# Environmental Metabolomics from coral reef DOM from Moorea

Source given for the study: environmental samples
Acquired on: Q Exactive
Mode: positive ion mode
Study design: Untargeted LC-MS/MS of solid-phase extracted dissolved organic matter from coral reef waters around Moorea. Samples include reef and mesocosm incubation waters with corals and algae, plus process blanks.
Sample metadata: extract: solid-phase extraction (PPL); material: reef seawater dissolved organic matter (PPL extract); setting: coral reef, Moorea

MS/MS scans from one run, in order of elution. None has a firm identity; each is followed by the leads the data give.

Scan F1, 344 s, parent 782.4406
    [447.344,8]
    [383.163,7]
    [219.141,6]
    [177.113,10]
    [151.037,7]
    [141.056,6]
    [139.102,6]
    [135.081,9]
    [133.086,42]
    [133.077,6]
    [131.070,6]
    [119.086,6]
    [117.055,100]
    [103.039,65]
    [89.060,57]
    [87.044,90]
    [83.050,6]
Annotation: Low-mass fragments fit 135.081 C9H11O+, 133.086 C6H13O3+, 131.070 C6H11O3+, 119.086 C9H11+, 117.055 C5H9O3+, 103.039 C4H7O3+, 89.060 C4H9O2+, 87.044 C4H7O2+, 83.050 C5H7O+. Commonly read as 133.086 (polyethylene glycol unit), 89.060 (polyethylene glycol unit), though other structures fit. No confident formula. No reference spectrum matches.

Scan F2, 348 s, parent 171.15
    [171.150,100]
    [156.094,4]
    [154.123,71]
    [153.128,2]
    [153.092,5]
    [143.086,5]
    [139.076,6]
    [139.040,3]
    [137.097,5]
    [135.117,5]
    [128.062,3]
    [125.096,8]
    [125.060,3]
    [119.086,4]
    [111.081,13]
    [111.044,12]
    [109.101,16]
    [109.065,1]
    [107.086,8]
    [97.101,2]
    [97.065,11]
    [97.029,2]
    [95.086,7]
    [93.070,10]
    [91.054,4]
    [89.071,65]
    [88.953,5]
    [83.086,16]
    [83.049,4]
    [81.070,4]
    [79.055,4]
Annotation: Low-mass fragments fit 154.123 C9H16NO+, 125.096 C8H13O+, 111.081 C7H11O+, 109.101 C8H13+, 97.065 C6H9O+, 95.086 C7H11+, 89.071 C3H9N2O+, 83.086 C6H11+, 83.049 C5H7O+. No confident formula. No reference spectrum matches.

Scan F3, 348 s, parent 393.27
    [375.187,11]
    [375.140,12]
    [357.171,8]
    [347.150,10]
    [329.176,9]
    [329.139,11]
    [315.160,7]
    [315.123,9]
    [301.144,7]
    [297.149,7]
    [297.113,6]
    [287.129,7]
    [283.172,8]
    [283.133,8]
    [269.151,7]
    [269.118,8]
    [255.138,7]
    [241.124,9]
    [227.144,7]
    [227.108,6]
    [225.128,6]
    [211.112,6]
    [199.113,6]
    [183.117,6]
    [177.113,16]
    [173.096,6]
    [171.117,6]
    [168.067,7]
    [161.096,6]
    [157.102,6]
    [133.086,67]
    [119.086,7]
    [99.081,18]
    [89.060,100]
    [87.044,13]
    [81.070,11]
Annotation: Low-mass fragments fit 171.117 C13H15+, 157.102 C12H13+, 133.086 C6H13O3+, 119.086 C9H11+, 99.081 C6H11O+, 89.060 C4H9O2+, 87.044 C4H7O2+, 81.070 C6H9+. Commonly read as 133.086 (polyethylene glycol unit), 89.060 (polyethylene glycol unit), though other structures fit. No confident formula. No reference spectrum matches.

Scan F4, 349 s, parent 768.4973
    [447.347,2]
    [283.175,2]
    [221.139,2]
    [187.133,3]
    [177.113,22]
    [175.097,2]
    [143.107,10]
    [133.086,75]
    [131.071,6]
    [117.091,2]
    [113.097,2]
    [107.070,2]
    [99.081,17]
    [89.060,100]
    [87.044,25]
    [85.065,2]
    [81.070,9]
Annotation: Low-mass fragments fit 143.107 C8H15O2+, 133.086 C6H13O3+, 131.071 C6H11O3+, 99.081 C6H11O+, 89.060 C4H9O2+, 87.044 C4H7O2+, 81.070 C6H9+. Commonly read as 133.086 (polyethylene glycol unit), 89.060 (polyethylene glycol unit), though other structures fit. No confident formula. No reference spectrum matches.

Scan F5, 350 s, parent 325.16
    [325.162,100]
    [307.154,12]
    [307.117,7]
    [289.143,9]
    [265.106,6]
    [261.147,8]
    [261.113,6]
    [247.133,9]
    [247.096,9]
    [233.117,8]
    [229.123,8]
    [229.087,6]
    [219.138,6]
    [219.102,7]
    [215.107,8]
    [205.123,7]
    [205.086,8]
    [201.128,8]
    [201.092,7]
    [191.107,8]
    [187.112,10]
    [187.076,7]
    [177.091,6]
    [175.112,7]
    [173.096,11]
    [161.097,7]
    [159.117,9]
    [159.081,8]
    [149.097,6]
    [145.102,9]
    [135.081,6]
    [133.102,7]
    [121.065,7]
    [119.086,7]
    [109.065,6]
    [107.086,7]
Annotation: Reads as calcium adduct ion (CaC12H31NO4S+).

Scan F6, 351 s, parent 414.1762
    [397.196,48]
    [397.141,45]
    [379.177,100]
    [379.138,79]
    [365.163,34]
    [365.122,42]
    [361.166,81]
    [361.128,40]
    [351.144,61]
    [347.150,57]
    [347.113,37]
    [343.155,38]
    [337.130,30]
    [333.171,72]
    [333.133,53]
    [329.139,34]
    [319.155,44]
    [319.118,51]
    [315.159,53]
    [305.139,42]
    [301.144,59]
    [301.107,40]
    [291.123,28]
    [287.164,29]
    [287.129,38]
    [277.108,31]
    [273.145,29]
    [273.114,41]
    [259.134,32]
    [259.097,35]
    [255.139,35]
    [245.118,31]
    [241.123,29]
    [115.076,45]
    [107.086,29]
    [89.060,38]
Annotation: Low-mass fragments fit 115.076 C6H11O2+, 107.086 C8H11+, 89.060 C4H9O2+. Commonly read as 89.060 (polyethylene glycol unit), though other structures fit. No confident formula. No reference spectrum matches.

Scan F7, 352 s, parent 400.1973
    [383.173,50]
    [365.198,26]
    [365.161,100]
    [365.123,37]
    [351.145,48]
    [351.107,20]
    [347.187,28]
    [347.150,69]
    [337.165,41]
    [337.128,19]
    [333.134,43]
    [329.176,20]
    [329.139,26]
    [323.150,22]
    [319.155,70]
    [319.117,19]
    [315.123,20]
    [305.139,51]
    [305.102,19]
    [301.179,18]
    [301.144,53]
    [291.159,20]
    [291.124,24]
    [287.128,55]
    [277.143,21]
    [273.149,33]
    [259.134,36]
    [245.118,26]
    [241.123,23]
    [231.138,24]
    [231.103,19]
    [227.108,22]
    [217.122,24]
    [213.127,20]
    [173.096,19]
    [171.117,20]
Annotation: Low-mass fragments fit 173.096 C12H13O+, 171.117 C13H15+. No confident formula. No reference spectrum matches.

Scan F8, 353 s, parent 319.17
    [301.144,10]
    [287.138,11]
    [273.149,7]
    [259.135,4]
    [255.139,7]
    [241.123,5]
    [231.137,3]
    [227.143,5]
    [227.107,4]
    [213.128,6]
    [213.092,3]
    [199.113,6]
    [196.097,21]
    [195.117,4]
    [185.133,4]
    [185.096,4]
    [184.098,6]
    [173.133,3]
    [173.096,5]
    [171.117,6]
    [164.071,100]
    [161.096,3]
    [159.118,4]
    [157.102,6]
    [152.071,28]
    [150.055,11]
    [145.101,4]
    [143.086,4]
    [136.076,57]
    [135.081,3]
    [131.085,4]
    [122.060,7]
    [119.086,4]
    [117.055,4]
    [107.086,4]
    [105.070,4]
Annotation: Low-mass fragments fit 171.117 C13H15+, 157.102 C12H13+. No confident formula. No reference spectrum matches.

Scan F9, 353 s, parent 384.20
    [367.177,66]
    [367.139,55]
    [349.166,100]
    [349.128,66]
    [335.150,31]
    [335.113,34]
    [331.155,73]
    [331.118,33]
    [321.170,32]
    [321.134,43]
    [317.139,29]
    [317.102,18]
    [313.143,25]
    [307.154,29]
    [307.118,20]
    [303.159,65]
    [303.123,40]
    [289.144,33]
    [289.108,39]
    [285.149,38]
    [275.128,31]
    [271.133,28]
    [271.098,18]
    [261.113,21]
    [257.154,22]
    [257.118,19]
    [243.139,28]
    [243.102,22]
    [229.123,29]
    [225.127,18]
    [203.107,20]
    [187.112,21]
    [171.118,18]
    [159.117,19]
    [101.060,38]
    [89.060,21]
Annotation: Low-mass fragments fit 171.118 C13H15+, 159.117 C12H15+, 101.060 C5H9O2+, 89.060 C4H9O2+. Commonly read as 89.060 (polyethylene glycol unit), though other structures fit. No confident formula. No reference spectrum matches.

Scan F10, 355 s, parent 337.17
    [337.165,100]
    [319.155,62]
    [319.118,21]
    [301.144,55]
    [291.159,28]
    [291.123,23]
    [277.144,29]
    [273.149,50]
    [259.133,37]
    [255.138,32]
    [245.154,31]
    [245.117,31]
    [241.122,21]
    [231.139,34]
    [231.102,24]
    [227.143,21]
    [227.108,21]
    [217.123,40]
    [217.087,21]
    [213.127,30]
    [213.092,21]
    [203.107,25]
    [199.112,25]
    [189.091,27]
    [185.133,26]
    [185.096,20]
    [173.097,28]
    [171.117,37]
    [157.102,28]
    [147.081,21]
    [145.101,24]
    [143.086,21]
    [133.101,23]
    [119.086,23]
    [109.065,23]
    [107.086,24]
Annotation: Reads as calcium adduct ion (CaC14H32NO3Cl+).

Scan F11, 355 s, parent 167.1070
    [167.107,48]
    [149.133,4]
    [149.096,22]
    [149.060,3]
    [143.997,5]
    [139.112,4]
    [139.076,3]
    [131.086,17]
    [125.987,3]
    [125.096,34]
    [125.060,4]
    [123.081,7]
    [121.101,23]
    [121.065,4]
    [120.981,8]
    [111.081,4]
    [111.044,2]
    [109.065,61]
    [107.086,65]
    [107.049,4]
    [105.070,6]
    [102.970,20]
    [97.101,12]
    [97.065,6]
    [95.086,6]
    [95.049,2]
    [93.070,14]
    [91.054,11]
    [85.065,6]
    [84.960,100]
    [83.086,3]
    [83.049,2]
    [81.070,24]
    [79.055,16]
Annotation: Low-mass fragments fit 149.096 C10H13O+, 125.096 C8H13O+, 123.081 C8H11O+, 121.101 C9H13+, 109.065 C7H9O+, 107.086 C8H11+, 105.070 C8H9+, 97.101 C7H13+, 97.065 C6H9O+, 95.086 C7H11+, 93.070 C7H9+, 91.054 C7H7+, 85.065 C5H9O+, 81.070 C6H9+, 79.055 C6H7+. No confident formula. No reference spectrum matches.

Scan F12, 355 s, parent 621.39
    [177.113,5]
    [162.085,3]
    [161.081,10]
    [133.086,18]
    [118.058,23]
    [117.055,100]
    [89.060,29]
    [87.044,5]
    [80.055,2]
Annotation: Ion C27H58NO14+, likely [M+NH4]+ of C27H54O14; structure open. What was isolated is the M+1 isotope of that ion.

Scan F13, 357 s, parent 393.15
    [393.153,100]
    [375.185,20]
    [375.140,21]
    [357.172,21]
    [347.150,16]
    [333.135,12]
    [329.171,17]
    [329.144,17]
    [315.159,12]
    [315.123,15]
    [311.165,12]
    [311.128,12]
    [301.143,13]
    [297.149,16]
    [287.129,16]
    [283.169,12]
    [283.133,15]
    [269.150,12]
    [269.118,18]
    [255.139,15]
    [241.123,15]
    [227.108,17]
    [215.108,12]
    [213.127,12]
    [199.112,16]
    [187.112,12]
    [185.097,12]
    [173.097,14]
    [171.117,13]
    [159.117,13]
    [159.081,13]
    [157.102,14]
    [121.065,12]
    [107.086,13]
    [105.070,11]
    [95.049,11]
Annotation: Reads as calcium adduct ion (CaC15H31NO6S+).

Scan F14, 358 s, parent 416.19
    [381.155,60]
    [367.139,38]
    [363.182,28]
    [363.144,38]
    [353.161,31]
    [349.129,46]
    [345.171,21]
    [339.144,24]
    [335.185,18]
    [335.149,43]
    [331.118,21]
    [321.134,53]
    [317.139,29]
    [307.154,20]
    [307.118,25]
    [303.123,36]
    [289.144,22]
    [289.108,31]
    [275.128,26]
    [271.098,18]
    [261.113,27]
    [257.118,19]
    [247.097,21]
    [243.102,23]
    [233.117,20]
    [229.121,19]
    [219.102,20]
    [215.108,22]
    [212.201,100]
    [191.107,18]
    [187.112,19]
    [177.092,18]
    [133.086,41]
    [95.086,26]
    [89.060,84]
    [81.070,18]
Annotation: Low-mass fragments fit 133.086 C6H13O3+, 95.086 C7H11+, 89.060 C4H9O2+, 81.070 C6H9+. Commonly read as 133.086 (polyethylene glycol unit), 89.060 (polyethylene glycol unit), though other structures fit. No confident formula. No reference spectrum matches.

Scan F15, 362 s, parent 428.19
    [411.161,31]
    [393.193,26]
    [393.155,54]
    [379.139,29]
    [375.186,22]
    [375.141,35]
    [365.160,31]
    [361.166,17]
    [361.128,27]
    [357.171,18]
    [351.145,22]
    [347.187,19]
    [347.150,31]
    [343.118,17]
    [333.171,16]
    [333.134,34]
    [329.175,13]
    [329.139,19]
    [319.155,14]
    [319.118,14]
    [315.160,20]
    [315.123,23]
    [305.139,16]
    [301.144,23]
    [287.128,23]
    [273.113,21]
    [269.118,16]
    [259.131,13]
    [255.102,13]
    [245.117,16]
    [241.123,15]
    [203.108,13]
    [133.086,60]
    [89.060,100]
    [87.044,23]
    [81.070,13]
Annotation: Low-mass fragments fit 133.086 C6H13O3+, 89.060 C4H9O2+, 87.044 C4H7O2+, 81.070 C6H9+. Commonly read as 133.086 (polyethylene glycol unit), 89.060 (polyethylene glycol unit), though other structures fit. No confident formula. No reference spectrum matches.
